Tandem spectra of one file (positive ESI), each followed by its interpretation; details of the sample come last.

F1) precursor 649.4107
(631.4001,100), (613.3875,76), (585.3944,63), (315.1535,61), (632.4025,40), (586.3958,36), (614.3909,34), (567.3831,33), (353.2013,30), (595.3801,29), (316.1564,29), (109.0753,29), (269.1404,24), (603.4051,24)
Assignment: Ion formula probably C40H57O7+. A better scan would help confirm this. Retention 6.4 min.

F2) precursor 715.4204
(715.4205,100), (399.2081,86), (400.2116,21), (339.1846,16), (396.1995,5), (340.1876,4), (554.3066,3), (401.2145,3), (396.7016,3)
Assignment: Ion formula probably C42H60NaO8+. This ion alone may not settle the call. Retention 6.7 min.

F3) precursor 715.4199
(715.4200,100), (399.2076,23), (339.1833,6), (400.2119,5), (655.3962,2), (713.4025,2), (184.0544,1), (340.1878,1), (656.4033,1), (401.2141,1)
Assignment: Ion formula probably C42H60NaO8+. This ion alone may not settle the call. Retention 6.8 min.

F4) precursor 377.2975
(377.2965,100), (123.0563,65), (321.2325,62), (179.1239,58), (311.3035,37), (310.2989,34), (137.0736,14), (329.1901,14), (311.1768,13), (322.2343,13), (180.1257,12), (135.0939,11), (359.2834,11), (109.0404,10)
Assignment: Formula: undetermined. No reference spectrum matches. Retention 7.0 min.

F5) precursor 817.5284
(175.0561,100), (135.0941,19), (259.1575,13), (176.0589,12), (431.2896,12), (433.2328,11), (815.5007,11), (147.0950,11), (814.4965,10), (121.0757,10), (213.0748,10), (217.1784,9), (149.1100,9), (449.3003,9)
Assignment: By mass alone: 121.0757 C7H9N2+. Formula: undetermined. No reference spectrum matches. Retention 6.8 min.

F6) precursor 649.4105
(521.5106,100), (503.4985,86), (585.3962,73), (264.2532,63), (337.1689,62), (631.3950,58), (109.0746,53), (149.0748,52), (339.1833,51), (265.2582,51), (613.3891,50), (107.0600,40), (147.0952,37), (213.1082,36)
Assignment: Ion formula probably C40H57O7+. A better scan would help confirm this. Much of the strong signal is not assigned to this ion. Retention 6.6 min.

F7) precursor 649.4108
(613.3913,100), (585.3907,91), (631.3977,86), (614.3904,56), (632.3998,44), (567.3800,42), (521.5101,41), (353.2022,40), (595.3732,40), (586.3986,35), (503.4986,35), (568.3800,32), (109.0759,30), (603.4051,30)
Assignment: Ion formula probably C40H57O7+. Retention 6.5 min.

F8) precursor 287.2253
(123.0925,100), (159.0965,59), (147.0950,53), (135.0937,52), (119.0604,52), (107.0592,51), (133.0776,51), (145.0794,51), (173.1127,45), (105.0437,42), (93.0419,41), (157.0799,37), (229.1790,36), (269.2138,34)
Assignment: Neutral losses: H2O to 269.2138. Formula: undetermined. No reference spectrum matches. Retention 6.5 min.

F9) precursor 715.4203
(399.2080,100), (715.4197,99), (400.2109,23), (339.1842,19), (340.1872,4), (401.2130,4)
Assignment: Ion formula probably C42H60NaO8+. This ion alone may not settle the call. Retention 6.7 min.

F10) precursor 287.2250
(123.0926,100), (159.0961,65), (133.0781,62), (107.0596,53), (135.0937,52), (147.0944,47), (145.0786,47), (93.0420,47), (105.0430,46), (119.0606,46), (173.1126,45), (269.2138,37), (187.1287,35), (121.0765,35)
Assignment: Neutral losses: H2O to 269.2138. By mass alone: 121.0765 C7H9N2+, 119.0606 C7H7N2+. Formula: undetermined. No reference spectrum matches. Retention 6.5 min.

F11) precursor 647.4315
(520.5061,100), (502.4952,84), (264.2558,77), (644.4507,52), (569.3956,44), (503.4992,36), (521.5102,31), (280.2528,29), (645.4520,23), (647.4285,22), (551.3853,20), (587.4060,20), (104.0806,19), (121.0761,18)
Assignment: By mass alone: 121.0761 C7H9N2+. Formula: undetermined. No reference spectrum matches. Retention 6.9 min.

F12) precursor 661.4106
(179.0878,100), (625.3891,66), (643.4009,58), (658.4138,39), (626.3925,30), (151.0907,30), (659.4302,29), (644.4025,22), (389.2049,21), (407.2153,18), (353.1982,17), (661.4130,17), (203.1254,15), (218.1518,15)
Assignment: Neutral losses: 2 H2O to 625.3891. Formula: undetermined. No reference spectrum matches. Retention 6.5 min.

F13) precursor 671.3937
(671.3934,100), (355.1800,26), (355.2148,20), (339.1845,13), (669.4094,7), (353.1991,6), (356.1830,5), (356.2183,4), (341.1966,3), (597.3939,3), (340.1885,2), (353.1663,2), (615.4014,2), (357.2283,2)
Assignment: Ion formula probably C40H56NaO7+. This ion alone may not settle the call. Retention 6.6 min.

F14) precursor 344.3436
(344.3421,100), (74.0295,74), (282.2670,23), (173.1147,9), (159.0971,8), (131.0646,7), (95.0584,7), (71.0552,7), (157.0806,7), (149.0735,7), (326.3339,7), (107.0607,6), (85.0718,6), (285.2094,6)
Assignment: By mass alone: 107.0607 C6H7N2+. Formula: undetermined. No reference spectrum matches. Retention 6.8 min.

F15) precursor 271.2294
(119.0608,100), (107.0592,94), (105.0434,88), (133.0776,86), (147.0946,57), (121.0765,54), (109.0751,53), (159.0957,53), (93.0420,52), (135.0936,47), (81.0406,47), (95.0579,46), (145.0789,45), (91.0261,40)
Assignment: Formula: undetermined. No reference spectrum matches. Retention 6.9 min.

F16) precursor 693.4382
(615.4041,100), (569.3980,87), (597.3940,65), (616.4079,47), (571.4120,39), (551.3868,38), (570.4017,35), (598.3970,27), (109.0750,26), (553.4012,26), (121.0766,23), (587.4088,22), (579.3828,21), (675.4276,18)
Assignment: Ion formula probably C42H61O8+. Retention 6.7 min.

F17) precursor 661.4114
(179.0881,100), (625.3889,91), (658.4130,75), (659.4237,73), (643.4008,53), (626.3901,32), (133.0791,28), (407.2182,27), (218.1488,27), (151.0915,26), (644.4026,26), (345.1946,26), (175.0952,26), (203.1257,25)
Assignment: Neutral losses: H2O to 643.4008, 2 H2O to 625.3889. Formula: undetermined. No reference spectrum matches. Retention 6.5 min.

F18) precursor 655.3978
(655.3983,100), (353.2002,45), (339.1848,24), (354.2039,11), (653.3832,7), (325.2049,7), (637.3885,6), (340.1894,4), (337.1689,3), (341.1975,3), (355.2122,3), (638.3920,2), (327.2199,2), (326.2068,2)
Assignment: Ion C40H56NaO6+, likely [M+Na]+ of C40H56O6; structure open. Retention 6.5 min.

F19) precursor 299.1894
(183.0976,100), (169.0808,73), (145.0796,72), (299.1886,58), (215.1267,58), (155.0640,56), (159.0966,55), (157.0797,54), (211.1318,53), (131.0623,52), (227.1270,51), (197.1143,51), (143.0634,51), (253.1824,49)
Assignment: Neutral losses: CH2O2 to 253.1824. Formula: undetermined. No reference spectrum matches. Retention 6.4 min.

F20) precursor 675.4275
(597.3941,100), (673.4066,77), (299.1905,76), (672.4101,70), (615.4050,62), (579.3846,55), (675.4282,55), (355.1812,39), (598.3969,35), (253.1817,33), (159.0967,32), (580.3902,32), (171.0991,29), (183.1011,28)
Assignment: Ion formula probably C42H59O7+. A better scan would help confirm this. Retention 6.9 min.

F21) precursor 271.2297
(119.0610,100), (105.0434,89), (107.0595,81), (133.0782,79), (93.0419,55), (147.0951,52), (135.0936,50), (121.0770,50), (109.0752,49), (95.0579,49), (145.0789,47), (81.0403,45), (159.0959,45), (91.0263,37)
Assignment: Formula: undetermined. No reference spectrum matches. Retention 6.9 min.

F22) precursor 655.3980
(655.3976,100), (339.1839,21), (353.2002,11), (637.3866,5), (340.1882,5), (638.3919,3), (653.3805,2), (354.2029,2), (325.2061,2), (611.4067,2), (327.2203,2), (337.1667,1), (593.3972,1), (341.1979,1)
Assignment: Ion C40H56NaO6+, likely [M+Na]+ of C40H56O6; structure open. Retention 6.4 min.

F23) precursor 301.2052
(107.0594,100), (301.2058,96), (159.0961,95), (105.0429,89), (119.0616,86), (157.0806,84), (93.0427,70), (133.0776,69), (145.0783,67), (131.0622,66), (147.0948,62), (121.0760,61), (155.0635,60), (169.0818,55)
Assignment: Formula: undetermined. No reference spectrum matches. Retention 6.6 min.

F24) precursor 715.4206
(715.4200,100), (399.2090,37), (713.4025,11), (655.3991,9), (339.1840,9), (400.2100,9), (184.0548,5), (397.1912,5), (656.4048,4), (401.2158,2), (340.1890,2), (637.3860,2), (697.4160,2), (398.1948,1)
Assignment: Ion formula probably C42H60NaO8+. This ion alone may not settle the call. Retention 6.7 min.

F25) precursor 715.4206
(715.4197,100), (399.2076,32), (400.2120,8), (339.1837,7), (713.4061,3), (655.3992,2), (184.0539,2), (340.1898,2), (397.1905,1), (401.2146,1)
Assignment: Ion formula probably C42H60NaO8+. This ion alone may not settle the call. Retention 6.8 min.

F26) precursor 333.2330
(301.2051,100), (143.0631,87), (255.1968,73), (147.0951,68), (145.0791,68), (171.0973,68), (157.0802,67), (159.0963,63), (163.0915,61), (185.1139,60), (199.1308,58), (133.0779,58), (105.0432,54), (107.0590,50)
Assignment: Neutral losses: CH4O to 301.2051. Formula: undetermined. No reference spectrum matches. Retention 6.6 min.

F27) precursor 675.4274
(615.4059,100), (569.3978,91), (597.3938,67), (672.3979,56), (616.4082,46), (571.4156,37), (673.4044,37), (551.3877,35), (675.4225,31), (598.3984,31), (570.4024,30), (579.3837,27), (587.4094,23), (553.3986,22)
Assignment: Ion formula probably C42H59O7+. Retention 6.7 min.

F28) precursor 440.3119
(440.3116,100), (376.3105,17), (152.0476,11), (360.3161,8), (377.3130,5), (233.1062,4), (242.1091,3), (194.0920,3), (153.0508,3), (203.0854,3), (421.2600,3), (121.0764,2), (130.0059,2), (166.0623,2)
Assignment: By mass alone: 121.0764 C7H9N2+. Formula: undetermined. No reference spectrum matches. Retention 7.0 min.

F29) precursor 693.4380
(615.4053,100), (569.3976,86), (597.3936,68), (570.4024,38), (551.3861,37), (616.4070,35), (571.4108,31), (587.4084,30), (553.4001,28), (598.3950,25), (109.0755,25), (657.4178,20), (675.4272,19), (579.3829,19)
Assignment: Ion formula probably C42H61O8+. Retention 6.8 min.

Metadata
Sample origin: Sarcophyton glaucum
MS platform: maXis
Sample: method: C18 reverse phase, ESI positive, maXis; material: soft coral tissue, dried; genotype: clade F; latitude and longitude as deposited: 7.70 N, 134.56 E; extract: dichloromethane-methanol (1:1)
Dataset: Sarcophyton coral samples from Palau
Tags: coral
